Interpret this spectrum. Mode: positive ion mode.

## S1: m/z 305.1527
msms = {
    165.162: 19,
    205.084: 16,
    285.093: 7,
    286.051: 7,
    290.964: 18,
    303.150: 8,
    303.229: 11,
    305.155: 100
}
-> Ion formula probably C19H22NaO2+. Another ion of the same compound would help confirm this. RT = 266 s

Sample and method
Sample origin: Homo sapiens
Acquired on: maXis
Preparation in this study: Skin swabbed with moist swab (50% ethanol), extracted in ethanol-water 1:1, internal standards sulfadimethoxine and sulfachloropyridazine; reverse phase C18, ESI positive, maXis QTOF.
Clinical group: healthy
Material: facial skin swab
Extract: ethanol-water 1:1
Method: C18 reverse phase, ESI positive, maXis
Dataset: Shiseido skin samples
